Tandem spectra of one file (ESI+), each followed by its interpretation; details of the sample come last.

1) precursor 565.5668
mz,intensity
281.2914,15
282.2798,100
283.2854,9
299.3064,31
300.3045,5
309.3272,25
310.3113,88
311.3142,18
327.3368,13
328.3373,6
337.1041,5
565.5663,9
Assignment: [M+H]+ of C36H72N2O2; probably N-[2-(hexadecanoylamino)ethyl]octadecanamide, CCCCCCCCCCCCCCCCCC(=O)NCCNC(=O)CCCCCCCCCCCCCCC or a near isomer. Class: Fatty Acyls. Estimated probability 0.73. Elutes at 9.1 min.
Assigned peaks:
- 282.2798 C18H36NO+
- 299.3064 C18H39N2O+
- 309.3272 C20H41N2+
- 310.3113 C20H40NO+
- 327.3368 C20H43N2O+
- 565.5663 C36H73N2O2+ precursor
Candidates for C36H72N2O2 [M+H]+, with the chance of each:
- 73% N-[2-(hexadecanoylamino)ethyl]octadecanamide, CCCCCCCCCCCCCCCCCC(=O)NCCNC(=O)CCCCCCCCCCCCCCC
- 27% none of these

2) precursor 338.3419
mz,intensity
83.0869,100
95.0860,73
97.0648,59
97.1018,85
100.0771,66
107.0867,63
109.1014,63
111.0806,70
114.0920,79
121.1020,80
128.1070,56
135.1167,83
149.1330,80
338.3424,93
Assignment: Likely formula C22H43NO ([M+H]+, ion C22H44NO+). Estimated probability 0.96. Elutes at 9.2 min.
Assigned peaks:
- 83.0869 C6H11+
- 95.0860 C7H11+
- 97.0648 C6H9O+
- 97.1018 C7H13+
- 100.0771 C5H10NO+
- 107.0867 C8H11+
- 109.1014 C8H13+
- 111.0806 C7H11O+
- 114.0920 C6H12NO+
- 121.1020 C9H13+
- 128.1070 C7H14NO+
- 135.1167 C10H15+
- 149.1330 C11H17+
- 338.3424 C22H44NO+ precursor

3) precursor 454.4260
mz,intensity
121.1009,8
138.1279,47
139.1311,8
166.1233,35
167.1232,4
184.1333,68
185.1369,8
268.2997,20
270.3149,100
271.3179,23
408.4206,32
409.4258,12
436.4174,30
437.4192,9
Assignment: [M+H]+ of C28H55NO3; a weak lead is 10-(octadecylamino)-10-oxodecanoic acid, CCCCCCCCCCCCCCCCCCNC(=O)CCCCCCCCC(=O)O or something close to it. Estimated probability 0.69. Elutes at 9.2 min.
Assigned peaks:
- 121.1009 C9H13+
- 138.1279 C9H16N+
- 166.1233 C10H16NO+
- 184.1333 C10H18NO2+
- 268.2997 C18H38N+
- 270.3149 C18H40N+
- 408.4206 C27H54NO+ loss of CH2O2
- 436.4174 C28H54NO2+ loss of H2O
Candidates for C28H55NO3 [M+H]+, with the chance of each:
- 69% 10-(octadecylamino)-10-oxodecanoic acid, CCCCCCCCCCCCCCCCCCNC(=O)CCCCCCCCC(=O)O
- 31% none of these

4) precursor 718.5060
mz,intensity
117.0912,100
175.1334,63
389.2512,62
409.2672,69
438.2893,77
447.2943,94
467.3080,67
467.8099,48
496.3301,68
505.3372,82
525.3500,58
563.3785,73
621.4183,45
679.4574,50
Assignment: Tentative formulas, best first: C38H73NO9P+ (87% of fragment height). Elutes at 9.5 min.

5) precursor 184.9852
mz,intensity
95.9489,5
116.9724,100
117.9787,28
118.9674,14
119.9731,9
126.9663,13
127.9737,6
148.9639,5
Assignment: Reads as inorganic or metal-containing ion. Estimated probability 0.80. Elutes at 9.7 min.

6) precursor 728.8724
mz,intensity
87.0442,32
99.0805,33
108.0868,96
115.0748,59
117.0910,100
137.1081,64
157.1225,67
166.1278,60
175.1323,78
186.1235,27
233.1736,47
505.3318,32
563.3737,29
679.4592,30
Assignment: By mass alone: 137.1081 C8H13N2+, 87.0442 C4H7O2+. Elutes at 10.3 min.

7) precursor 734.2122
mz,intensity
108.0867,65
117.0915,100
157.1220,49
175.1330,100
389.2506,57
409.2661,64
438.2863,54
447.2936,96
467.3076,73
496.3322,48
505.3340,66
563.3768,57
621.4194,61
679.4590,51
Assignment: Unassigned. Elutes at 10.3 min.

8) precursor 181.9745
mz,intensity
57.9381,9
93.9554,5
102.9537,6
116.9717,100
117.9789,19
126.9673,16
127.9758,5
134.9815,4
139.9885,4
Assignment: Reads as inorganic or metal-containing ion. Estimated probability 0.80. Elutes at 10.3 min.

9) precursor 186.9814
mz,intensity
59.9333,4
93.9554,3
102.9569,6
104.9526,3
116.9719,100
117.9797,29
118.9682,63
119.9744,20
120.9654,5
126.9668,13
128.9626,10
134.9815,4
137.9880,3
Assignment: Reads as inorganic or metal-containing ion. Estimated probability 0.80. Elutes at 10.5 min.

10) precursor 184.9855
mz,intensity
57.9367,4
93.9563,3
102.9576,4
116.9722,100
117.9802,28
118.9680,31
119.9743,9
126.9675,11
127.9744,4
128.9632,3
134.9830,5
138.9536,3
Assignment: Reads as inorganic or metal-containing ion. Estimated probability 0.80. Elutes at 10.5 min.

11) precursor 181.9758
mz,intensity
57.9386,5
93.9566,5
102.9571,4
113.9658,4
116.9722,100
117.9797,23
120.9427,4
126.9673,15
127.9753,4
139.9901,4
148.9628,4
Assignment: Reads as inorganic or metal-containing ion. Estimated probability 0.80. Elutes at 10.7 min.

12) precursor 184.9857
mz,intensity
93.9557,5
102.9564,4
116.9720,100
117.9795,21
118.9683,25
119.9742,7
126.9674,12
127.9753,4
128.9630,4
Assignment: Reads as inorganic or metal-containing ion. Estimated probability 0.80. Elutes at 11.1 min.

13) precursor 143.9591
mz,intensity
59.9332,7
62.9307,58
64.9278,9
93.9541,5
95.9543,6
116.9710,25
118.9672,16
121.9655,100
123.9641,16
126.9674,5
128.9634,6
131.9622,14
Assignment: Reads as inorganic or metal-containing ion. Estimated probability 0.80. Elutes at 11.2 min.

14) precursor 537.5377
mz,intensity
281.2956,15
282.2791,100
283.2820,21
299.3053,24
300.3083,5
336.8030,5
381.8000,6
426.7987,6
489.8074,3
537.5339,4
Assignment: [M+H]+ of C34H68N2O2; a weak lead is N-[2-(hexadecanoylamino)ethyl]hexadecanamide, CCCCCCCCCCCCCCCC(=O)NCCNC(=O)CCCCCCCCCCCCCCC or something close to it. Class: Fatty Acyls. Estimated probability 0.66. Elutes at 11.3 min.
Assigned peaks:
- 281.2956 C18H37N2+
- 282.2791 C18H36NO+
- 299.3053 C18H39N2O+
- 537.5339 C34H69N2O2+ precursor
Candidates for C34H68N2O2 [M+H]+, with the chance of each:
- 66% N-[2-(hexadecanoylamino)ethyl]hexadecanamide, CCCCCCCCCCCCCCCC(=O)NCCNC(=O)CCCCCCCCCCCCCCC
- 34% none of these

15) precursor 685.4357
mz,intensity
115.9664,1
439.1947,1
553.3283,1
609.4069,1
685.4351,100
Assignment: Tentative composition C42H63NaO4P+. Another ion of the same compound would help confirm this. Elutes at 11.4 min.

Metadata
MS platform: maXis
Sample metadata: run type: blank; method: C18 RP-UPLC maXis Impact positive mode
Accession: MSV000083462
